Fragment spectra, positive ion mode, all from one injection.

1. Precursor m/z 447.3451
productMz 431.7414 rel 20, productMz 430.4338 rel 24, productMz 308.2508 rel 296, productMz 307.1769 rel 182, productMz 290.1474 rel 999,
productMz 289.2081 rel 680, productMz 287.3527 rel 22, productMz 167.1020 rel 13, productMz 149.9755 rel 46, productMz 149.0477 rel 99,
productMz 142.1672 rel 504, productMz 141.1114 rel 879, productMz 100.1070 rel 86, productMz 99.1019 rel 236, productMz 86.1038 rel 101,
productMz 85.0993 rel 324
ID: Best ion formula, uncertain: C28H47O4+. This scan alone may not settle the call. Much of the strong signal is not assigned to this ion. Elutes at 16.8 min.

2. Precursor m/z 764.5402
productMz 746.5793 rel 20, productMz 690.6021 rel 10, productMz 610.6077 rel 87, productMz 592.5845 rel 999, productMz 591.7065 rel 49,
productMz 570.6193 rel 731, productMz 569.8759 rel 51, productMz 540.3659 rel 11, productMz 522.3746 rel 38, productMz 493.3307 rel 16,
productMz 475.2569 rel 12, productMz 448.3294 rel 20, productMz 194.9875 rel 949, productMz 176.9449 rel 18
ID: Best ion formula, uncertain: C40H79NO10P+. This scan alone may not settle the call. Elutes at 16.1 min.

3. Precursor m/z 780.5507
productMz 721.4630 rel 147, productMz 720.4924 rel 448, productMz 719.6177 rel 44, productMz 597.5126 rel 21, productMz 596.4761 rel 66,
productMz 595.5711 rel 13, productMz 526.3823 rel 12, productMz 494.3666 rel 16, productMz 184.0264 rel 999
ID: Best ion formula, uncertain: C44H79NO8P+. This scan alone may not settle the call. Much of the strong signal is not assigned to this ion. Elutes at 17.0 min.

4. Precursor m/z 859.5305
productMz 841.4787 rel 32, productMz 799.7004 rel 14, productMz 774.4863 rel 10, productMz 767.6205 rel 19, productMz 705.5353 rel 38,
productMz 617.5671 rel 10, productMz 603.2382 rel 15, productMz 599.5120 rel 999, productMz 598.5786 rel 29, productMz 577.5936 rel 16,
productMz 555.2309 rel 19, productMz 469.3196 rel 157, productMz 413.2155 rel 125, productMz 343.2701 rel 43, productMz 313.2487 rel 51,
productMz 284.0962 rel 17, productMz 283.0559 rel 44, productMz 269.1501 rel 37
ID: Best ion formula, uncertain: C45H80O13P+. This scan alone may not settle the call. Elutes at 15.1 min.

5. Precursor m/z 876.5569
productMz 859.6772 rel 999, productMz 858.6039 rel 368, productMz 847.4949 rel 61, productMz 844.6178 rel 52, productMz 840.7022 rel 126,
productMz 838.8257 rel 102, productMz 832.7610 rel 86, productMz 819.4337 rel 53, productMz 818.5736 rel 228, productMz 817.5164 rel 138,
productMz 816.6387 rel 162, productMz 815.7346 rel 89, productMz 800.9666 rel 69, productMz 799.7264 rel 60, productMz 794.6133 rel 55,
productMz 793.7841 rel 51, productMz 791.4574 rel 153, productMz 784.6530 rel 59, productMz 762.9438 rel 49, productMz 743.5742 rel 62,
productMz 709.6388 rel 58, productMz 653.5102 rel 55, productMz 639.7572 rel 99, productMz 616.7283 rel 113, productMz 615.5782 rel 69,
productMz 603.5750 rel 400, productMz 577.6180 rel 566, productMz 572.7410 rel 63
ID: Best ion formula, uncertain: C45H83NO13P+. Elutes at 15.0 min.

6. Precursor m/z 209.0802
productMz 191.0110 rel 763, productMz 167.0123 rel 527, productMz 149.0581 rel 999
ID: Best ion formula, uncertain: C11H13O4+. Much of the strong signal is not assigned to this ion. Elutes at 14.8 min.

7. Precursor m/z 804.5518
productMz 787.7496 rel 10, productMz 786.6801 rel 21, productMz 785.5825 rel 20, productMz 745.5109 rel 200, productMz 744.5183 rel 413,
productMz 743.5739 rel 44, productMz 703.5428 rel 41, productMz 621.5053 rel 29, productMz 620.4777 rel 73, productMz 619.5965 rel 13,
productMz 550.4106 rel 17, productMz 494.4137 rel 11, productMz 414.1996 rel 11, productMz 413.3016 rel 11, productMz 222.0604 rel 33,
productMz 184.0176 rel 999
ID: Best ion formula, uncertain: C46H79NO8P+. This scan alone may not settle the call. Elutes at 16.5 min.

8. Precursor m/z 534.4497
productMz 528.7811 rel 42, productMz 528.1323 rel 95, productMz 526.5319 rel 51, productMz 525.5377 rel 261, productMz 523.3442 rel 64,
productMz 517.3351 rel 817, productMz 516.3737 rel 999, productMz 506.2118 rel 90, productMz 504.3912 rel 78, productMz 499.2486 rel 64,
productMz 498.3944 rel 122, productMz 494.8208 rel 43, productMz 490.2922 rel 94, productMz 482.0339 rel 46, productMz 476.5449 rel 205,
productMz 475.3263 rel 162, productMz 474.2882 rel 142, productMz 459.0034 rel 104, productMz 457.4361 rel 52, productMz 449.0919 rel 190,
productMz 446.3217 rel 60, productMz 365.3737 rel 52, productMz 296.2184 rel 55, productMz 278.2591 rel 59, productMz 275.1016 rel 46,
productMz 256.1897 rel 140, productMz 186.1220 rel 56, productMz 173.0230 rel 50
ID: Best ion formula, uncertain: C33H60NO4+. This scan alone may not settle the call. Much of the strong signal is not assigned to this ion. Elutes at 15.3 min.

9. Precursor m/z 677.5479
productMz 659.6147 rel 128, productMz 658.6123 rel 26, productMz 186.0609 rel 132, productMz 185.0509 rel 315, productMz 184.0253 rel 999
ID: Best ion formula, uncertain: C37H76N2O6P+. The selected precursor is its M+2 isotope peak. Elutes at 16.0 min.

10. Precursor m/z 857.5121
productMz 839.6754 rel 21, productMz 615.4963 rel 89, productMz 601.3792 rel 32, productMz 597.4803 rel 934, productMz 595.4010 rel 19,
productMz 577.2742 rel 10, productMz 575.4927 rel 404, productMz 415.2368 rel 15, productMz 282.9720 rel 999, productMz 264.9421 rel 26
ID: C43H79NaO13P+; most likely C43H79O13P as [M+Na]+. No structure assigned. Likely class: Glycerophospholipids. This scan alone may not settle the call. Estimated probability 0.90. Elutes at 15.3 min.

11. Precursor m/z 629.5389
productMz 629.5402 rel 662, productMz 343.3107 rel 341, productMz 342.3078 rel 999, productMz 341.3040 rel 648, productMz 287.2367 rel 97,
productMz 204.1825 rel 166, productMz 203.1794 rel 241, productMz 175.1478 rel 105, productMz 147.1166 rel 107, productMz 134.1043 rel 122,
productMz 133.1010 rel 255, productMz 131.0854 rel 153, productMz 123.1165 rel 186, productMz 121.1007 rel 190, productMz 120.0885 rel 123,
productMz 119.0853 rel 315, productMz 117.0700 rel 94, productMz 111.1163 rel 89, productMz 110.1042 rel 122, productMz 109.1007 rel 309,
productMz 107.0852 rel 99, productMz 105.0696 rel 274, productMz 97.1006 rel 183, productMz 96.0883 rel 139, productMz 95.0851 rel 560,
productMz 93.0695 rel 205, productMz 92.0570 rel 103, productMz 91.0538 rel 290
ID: Best ion formula, uncertain: C41H71O4+. Likely class: Glycerolipids. The selected precursor is its M+2 isotope peak. Estimated probability 0.84. Elutes at 17.2 min.

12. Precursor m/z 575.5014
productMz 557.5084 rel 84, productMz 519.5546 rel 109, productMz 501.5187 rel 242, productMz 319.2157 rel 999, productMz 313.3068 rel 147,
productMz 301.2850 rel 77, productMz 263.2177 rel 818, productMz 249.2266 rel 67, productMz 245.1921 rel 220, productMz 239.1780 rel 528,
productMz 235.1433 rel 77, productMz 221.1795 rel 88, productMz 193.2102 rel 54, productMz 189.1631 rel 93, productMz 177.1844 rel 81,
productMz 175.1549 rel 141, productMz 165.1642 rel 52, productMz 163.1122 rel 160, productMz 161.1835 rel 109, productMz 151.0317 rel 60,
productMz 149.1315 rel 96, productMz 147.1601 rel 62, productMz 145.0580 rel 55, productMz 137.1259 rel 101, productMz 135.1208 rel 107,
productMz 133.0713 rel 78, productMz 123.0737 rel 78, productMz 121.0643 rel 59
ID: The ion is C37H67O4+. This scan alone may not settle the call. Elutes at 15.4 min.

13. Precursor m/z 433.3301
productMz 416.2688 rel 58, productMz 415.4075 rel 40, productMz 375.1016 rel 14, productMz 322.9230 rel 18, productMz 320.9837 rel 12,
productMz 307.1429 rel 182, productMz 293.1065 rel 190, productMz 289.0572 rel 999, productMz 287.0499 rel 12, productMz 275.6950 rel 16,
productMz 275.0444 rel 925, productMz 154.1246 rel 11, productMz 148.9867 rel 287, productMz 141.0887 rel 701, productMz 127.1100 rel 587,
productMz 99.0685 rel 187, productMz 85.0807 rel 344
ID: Best ion formula, uncertain: C27H45O4+. This scan alone may not settle the call. Much of the strong signal is not assigned to this ion. Elutes at 14.9 min.

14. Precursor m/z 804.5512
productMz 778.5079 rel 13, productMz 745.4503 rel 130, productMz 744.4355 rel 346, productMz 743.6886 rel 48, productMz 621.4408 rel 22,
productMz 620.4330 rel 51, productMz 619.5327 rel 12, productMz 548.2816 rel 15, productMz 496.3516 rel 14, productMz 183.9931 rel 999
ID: Best ion formula, uncertain: C46H79NO8P+. This scan alone may not settle the call. Elutes at 16.9 min.

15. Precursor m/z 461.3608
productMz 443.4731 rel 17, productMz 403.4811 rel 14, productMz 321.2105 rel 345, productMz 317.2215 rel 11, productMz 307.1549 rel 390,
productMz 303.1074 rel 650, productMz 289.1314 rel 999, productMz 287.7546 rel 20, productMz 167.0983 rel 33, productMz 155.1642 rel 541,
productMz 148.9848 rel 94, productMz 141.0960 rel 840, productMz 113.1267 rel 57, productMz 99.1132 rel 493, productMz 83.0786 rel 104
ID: Best ion formula, uncertain: C29H49O4+. This scan alone may not settle the call. Much of the strong signal is not assigned to this ion. Elutes at 16.2 min.

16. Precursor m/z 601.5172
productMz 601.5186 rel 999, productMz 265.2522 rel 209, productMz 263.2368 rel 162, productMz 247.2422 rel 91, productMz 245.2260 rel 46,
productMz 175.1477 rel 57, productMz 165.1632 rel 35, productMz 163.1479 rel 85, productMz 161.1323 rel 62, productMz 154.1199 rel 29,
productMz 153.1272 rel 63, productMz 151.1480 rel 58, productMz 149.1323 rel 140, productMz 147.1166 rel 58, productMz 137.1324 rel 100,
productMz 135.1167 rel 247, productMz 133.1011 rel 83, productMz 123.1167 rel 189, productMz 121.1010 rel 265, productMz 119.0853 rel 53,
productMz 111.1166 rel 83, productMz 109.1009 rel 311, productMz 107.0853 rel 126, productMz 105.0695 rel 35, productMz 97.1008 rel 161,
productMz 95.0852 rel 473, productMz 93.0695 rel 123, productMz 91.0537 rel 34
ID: C39H69O4+; most likely C39H70O5 as [M+H-H2O]+. No structure assigned. Estimated probability 0.84. Elutes at 15.5 min.
Peak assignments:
  91.0537 C7H7+
  93.0695 C7H9+
  95.0852 C7H11+
  97.1008 C7H13+
  105.0695 C8H9+
  107.0853 C8H11+
  109.1009 C8H13+
  111.1166 C8H15+
  119.0853 C9H11+
  121.1010 C9H13+
  123.1167 C9H15+
  133.1011 C10H13+
  135.1167 C10H15+
  137.1324 C10H17+
  147.1166 C11H15+
  149.1323 C11H17+
  151.1480 C11H19+
  153.1272 C10H17O+
  161.1323 C12H17+
  163.1479 C12H19+
  165.1632 C12H21+
  175.1477 C13H19+
  245.2260 C18H29+
  247.2422 C18H31+
  263.2368 C18H31O+
  265.2522 C18H33O+
  601.5186 precursor

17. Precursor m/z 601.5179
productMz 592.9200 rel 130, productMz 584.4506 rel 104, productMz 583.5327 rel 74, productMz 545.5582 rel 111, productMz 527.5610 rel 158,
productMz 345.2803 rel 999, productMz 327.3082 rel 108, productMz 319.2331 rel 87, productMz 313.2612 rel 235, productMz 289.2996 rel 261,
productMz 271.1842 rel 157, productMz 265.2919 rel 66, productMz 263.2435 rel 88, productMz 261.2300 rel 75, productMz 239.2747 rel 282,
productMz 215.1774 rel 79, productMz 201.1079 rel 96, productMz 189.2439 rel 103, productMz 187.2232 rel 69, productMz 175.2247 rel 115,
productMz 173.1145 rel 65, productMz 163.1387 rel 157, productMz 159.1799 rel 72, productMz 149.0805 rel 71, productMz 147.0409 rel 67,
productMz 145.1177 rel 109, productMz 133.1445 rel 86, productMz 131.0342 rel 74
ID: The ion is C39H69O4+. This scan alone may not settle the call. Elutes at 15.9 min.

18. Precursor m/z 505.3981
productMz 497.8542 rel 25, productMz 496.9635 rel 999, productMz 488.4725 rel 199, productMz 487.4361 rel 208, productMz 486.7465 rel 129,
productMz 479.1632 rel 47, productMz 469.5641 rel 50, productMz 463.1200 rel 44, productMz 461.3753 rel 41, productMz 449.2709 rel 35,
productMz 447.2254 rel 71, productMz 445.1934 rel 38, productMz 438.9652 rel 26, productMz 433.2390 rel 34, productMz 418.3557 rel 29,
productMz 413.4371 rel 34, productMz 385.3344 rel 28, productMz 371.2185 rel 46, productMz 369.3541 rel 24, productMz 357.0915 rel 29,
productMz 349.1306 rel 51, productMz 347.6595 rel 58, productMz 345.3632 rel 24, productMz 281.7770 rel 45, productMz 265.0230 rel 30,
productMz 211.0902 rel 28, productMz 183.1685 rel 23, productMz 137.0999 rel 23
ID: Best ion formula, uncertain: C30H53N2O4+. This scan alone may not settle the call. Much of the strong signal is not assigned to this ion. Elutes at 16.8 min.

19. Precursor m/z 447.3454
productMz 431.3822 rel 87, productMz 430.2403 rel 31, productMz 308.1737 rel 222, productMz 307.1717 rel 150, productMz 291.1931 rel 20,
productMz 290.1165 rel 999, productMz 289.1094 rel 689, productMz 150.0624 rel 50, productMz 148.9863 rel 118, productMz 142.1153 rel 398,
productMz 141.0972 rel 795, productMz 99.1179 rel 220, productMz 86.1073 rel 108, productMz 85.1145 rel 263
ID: Best ion formula, uncertain: C28H47O4+. This scan alone may not settle the call. Much of the strong signal is not assigned to this ion. Elutes at 16.2 min.

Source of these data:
Organism or sample type: Homo sapiens
MS platform: LTQ Velos ETD
Method: LC-MS/MS lipidomics positive mode
Clinical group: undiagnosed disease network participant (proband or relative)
Material: blood plasma
Data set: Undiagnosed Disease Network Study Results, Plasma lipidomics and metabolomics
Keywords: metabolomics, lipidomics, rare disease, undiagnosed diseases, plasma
